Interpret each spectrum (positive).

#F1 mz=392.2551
86.0971,57 [C5H12N+];120.0811,100 [C8H10N+];149.0238,8 [C8H5O3+];149.0613,7;153.9552,6;185.9768,6;196.2080,5;232.7497,6;233.1654,59 [C14H21N2O+];234.1684,8;261.1604,16 [C15H21N2O2+]
[M+H]+ of C21H33N3O4; a weak lead is Phe-Leu-Leu, CC(C)CC(NC(=O)C(CC(C)C)NC(=O)C(N)Cc1ccccc1)C(=O)O or something close to it. Class: Polypeptides. Estimated probability 0.52. Eluted at 3.5 min.
Ranked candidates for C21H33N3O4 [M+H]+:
0.34 Phe-Leu-Leu, CC(C)CC(NC(=O)C(CC(C)C)NC(=O)C(N)Cc1ccccc1)C(=O)O
0.14 Phe-Leu-Ile, CCC(C)C(NC(=O)C(CC(C)C)NC(=O)C(N)Cc1ccccc1)C(=O)O
0.08 Phe-Ile-Leu, CCC(C)C(NC(=O)C(N)Cc1ccccc1)C(=O)NC(CC(C)C)C(=O)O
0.05 Phe-Ile-Ile, CCC(C)C(NC(=O)C(NC(=O)C(N)Cc1ccccc1)C(C)CC)C(=O)O
0.39 something else

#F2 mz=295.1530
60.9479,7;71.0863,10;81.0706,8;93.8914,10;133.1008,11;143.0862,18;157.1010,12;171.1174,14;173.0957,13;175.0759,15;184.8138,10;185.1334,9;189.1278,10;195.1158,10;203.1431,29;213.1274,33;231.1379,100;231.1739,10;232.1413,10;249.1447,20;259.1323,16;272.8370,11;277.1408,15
Mass differences fit 2 H2O to 259.1323, CH2O2 + H2O to 231.1379, C6H10O5 to 133.1008. Candidate ion formulas, none certain: C16H23O5+ (score 0.80, explains 53%). If right, neutral C16H22O5, [M+H]+. Assuming C16H23O5+: peaks explained: 259.1323 C16H19O3+, 231.1379 C15H19O2+, 213.1274 C15H17O+, 203.1431 C14H19O+, 189.1278 C13H17O+, 185.1334 C14H17+, 175.0759 C11H11O2+, 173.0957 C12H13O+, 171.1174 C13H15+, 157.1010 C12H13+, 143.0862 C11H11+, 133.1008 C10H13+, 81.0706 C6H9+, 71.0863 C5H11+. Eluted at 3.5 min.

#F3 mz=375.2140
94.9709,4;95.0493,4;119.0005,4;119.0863,5 [C9H11+];250.1703,4;357.2032,100 [C20H30NaO4+ (loss of H2O)];358.1638,5;358.2068,16;375.2150,79 [C20H32NaO5+ (precursor)]
[M+Na]+ of C20H32O5; a weak lead is Prostaglandin E2, CCCCCC(O)C=CC1C(O)CC(=O)C1CC=CCCCC(=O)O or something close to it. Estimated probability 0.59. Eluted at 3.5 min.
Ranked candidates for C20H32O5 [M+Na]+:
0.38 Prostaglandin E2, CCCCCC(O)C=CC1C(O)CC(=O)C1CC=CCCCC(=O)O
0.27 PGI2, CCCCCC(O)C=CC1C(O)CC2OC(=CCCCC(=O)O)CC21
0.08 Prostaglandin H2, CCCCCC(O)C=CC1C2CC(OO2)C1CC=CCCCC(=O)O
0.27 something else

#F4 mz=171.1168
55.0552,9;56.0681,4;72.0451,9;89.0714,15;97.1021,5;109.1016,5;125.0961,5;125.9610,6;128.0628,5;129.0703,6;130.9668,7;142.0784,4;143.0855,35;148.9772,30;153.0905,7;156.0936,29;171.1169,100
The ion is C13H15+. A better scan would help confirm this. Eluted at 3.5 min.

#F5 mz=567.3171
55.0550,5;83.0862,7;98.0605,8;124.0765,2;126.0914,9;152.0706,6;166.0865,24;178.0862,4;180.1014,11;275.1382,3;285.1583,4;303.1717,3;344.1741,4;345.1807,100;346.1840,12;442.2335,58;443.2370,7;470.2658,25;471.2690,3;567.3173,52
Low-mass fragments fit 166.0865 C9H12NO2+, 152.0706 C8H10NO2+, 126.0914 C7H12NO+, 98.0605 C5H8NO+. Eluted at 3.6 min.

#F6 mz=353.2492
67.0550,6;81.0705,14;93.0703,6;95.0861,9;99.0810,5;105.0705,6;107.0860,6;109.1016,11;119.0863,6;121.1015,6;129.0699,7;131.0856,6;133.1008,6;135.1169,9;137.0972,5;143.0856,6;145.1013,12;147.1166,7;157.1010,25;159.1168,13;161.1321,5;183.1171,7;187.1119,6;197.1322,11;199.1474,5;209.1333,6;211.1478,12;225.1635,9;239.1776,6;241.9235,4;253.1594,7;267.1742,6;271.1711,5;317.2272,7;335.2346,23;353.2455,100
Low-mass fragments fit 159.1168 C12H15+, 157.1010 C12H13+, 147.1166 C11H15+, 145.1013 C11H13+, 143.0856 C11H11+, 135.1169 C10H15+, 131.0856 C10H11+, 129.0699 C10H9+, 121.1015 C9H13+, 109.1016 C8H13+, 107.0860 C8H11+, 105.0705 C8H9+, 99.0810 C6H11O+, 95.0861 C7H11+, 93.0703 C7H9+, 81.0705 C6H9+. Eluted at 3.6 min.

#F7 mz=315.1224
81.0704,4 [C6H9+];95.0860,4;105.0702,7 [C8H9+];107.0496,15 [C7H7O+];107.0861,4 [C8H11+];109.1012,5 [C8H13+];119.0856,3;121.0650,4;121.1014,3;123.0442,13 [C7H7O2+];131.0858,3;133.0649,100 [C9H9O+];133.1012,3;134.0686,5;145.0648,7 [C10H9O+];145.1014,3;147.0805,16 [C10H11O+];147.1169,10 [C11H15+];149.0599,10 [C9H9O2+];149.0959,3;157.1015,3;159.1171,3;161.0959,3;165.0548,9 [C9H9O3+];187.1122,3;227.1425,3;251.1064,3;251.1793,4;261.0907,3;269.1901,10;279.1014,12 [C18H15O3+ (loss of 2 H2O)];297.1123,18 [C18H17O4+ (loss of H2O)];297.1846,4;297.2212,4;298.1154,3;315.1241,7 [C18H19O5+ (precursor)]
[M+H]+ of C18H18O5; a weak lead is 6-Hydroxyenterolactone, O=C1OCC(Cc2cccc(O)c2)C1Cc1cc(O)ccc1O or something close to it. Class: Furanoid lignans. Estimated probability 0.52. Eluted at 3.6 min.
Ranked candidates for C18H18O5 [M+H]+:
0.26 5-Hydroxyenterolactone, O=C1OCC(Cc2cccc(O)c2)C1Cc1cc(O)cc(O)c1
0.10 4'-Hydroxyenterolactone, O=C1OCC(Cc2ccc(O)c(O)c2)C1Cc1cccc(O)c1
0.08 4-Hydroxyenterolactone, O=C1OCC(Cc2cccc(O)c2)C1Cc1ccc(O)c(O)c1
0.04 6'-Hydroxyenterolactone, O=C1OCC(Cc2cc(O)ccc2O)C1Cc1cccc(O)c1
0.04 6-Hydroxyenterolactone, O=C1OCC(Cc2cccc(O)c2)C1Cc1cc(O)ccc1O
0.48 something else

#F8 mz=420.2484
58.0271,5;65.9395,5;83.0861,6 [C6H11+];84.0605,7;84.0813,8 [C5H10N+];105.0704,6 [C8H9+];126.0914,10 [C7H12NO+];128.0707,33 [C6H10NO2+];133.1013,7 [C10H13+];159.1166,6 [C12H15+];168.1017,25 [C9H14NO2+];174.1281,32 [C12H16N+];234.1487,100 [C14H20NO2+];241.1904,5;293.1873,19 [C16H25N2O3+];359.2326,11 [C21H31N2O3+ (loss of CH3NO2)];420.2492,29 [C22H34N3O5+ (precursor)]
Best ion formula, uncertain: C22H34N3O5+. Estimated probability 0.76. Eluted at 3.6 min.

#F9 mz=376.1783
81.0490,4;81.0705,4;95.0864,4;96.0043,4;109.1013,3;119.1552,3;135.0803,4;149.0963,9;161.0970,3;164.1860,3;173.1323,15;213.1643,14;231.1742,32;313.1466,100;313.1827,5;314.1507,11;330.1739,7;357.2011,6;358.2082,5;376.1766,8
Candidate ion formulas, none certain: C17H30NO6S+ (score 0.51, explains 66%); C20H27ClN3O2+ (score 0.42, explains 65%). If right, neutral C17H29NO6S, [M+H]+. Assuming C17H30NO6S+: fragments: 330.1739 C16H28NO4S+, 313.1466 C16H25O4S+, 231.1742 C16H23O+, 213.1643 C16H21+, 173.1323 C13H17+, 149.0963 C10H13O+, 135.0803 C9H11O+, 95.0864 C7H11+. Eluted at 3.6 min.

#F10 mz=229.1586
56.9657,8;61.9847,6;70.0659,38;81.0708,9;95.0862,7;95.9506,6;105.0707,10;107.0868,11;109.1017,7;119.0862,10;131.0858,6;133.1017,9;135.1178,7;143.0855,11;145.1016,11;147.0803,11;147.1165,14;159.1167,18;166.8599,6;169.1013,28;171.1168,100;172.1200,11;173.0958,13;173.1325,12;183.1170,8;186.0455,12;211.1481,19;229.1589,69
Mass differences fit H2O to 211.1481, C4H8 to 173.0958. Low-mass fragments fit 173.1325 C13H17+, 171.1168 C13H15+, 169.1013 C13H13+, 159.1167 C12H15+, 147.0803 C10H11O+, 145.1016 C11H13+, 143.0855 C11H11+, 133.1017 C10H13+, 131.0858 C10H11+, 119.0862 C9H11+, 109.1017 C8H13+. Eluted at 3.6 min.

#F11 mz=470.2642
55.0551,7 [C4H7+];83.0862,17 [C6H11+];84.0816,2;108.0813,5 [C7H10N+];124.0762,5 [C7H10NO+];126.0915,13 [C7H12NO+];152.0712,6 [C8H10NO2+];166.0862,28 [C9H12NO2+];178.0863,8 [C10H12NO2+];180.1015,10 [C10H14NO2+];285.1599,6 [C17H21N2O2+];301.1541,3;303.1700,4;344.1736,5;345.1445,7 [C18H21N2O5+];345.1808,100 [C19H25N2O4+];346.1833,11;470.2657,73 [C26H36N3O5+ (precursor)]
Best ion formula, uncertain: C26H36N3O5+. May be an in-source fragment. Estimated probability 0.88. Eluted at 3.6 min.

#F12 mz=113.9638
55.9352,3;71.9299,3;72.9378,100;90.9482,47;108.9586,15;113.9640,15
Likely iron adduct ion: FeC2H4NO+. Estimated probability 0.97. Eluted at 3.6 min.

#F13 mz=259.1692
56.9655,4;67.0551,10 [C5H7+];69.0708,6 [C5H9+];81.0705,38 [C6H9+];93.0703,5 [C7H9+];95.0860,8 [C7H11+];105.0703,14 [C8H9+];107.0858,6 [C8H11+];117.0706,5 [C9H9+];119.0856,11 [C9H11+];128.1437,10;131.0854,14 [C10H11+];133.1016,9 [C10H13+];143.0855,11 [C11H11+];145.1014,7 [C11H13+];147.1172,10 [C11H15+];157.1011,34 [C12H13+];159.1172,12 [C12H15+];163.0757,8 [C10H11O2+ (loss of C7H12)];171.1171,18 [C13H15+ (loss of C4H8O2)];173.1315,7;183.0804,6;185.1333,8 [C14H17+ (loss of C3H6O2)];186.1041,23 [C13H14O+•];193.1228,7 [C12H17O2+ (loss of C5H6)];199.1117,9 [C14H15O+ (loss of C3H8O)];199.1481,7 [C15H19+ (loss of C2H4O2)];203.1058,7;212.0829,13;213.1293,7;213.1640,100 [C16H21+ (loss of CH2O2)];214.1685,9;220.7740,4;231.1744,9 [C16H23O+ (loss of CO)];241.1590,7 [C17H21O+ (loss of H2O)];259.1690,86 [C17H23O2+ (precursor)]
C17H23O2+; most likely C17H22O2 as [M+H]+. No structure assigned. Estimated probability 0.71. Eluted at 3.6 min.
Ranked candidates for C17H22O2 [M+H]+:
0.13 C=C1CCC2C(OC(=O)C23CC3C)C2C(=C)CCC12
0.04 C=C1CCC2C(=CCC)C(=O)OC2C2C(=C)CCC12
0.83 something else

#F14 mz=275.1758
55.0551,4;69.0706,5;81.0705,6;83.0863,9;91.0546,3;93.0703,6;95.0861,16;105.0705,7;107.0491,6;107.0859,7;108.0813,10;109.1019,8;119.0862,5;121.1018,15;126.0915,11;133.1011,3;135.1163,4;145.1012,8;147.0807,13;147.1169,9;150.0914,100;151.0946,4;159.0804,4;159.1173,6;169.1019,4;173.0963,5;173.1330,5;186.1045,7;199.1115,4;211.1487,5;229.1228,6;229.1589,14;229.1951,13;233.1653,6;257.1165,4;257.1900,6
Best ion formula, uncertain: C19H24Na+. Another ion of the same compound would help confirm this. Some main peaks are unassigned, so the spectrum may be mixed. Eluted at 3.7 min.

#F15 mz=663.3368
64.8842,5;140.0683,18 [C5H11NNaO2+];343.1630,100 [C17H24N2NaO4+];344.1669,10
C34H48N4NaO8+; most likely C17H24N2O4 as [2M+Na]+. No structure assigned. Another ion of the same compound would help confirm this. Estimated probability 0.85. Eluted at 3.7 min.

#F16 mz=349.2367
81.0705,13 [C6H9+];93.0706,14 [C7H9+];95.0860,20 [C7H11+];105.0704,12 [C8H9+];107.0860,25 [C8H11+];109.1015,13 [C8H13+];119.0859,15 [C9H11+];133.1013,20 [C10H13+];143.0856,13 [C11H11+];145.1012,17 [C11H13+];147.0805,15 [C10H11O+];147.1171,31 [C11H15+];149.0960,13 [C10H13O+];157.1012,18 [C12H13+];159.1172,18 [C12H15+];161.0963,19 [C11H13O+];163.1122,12 [C11H15O+];171.1164,17 [C13H15+];185.1321,14 [C14H17+];187.1117,12 [C13H15O+];197.1327,13;211.1115,14;211.1480,13;225.1639,18;243.1763,12;257.1524,12;267.1747,39 [C19H23O+ (loss of C2H10O3)];285.1848,71 [C19H25O2+ (loss of C2H8O2)];289.1807,22 [C18H25O3+ (loss of C3H8O)];295.2055,21 [C21H27O+ (loss of 3 H2O)];303.1954,30 [C19H27O3+ (loss of C2H6O)];313.1800,15;313.2154,22;331.1906,81;332.1933,12;349.2379,100 [C21H33O4+ (precursor)]
The ion is C21H33O4+. Estimated probability 1.00. Eluted at 3.7 min.

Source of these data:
Organism: Rattus norvegicus
Instrument: Q Exactive
Run details: latitude and longitude as deposited: 42.06 N, 87.67 W; time: time point 2; method: C18 reverse phase, positive mode, Q Exactive; strain: Sprague Dawley; extract: methanol-water methanol-water (1:1); material: feces; treatment: prebiotic diet (GOS and polydextrose)
Project: ONR Primary - Stool and Plasma
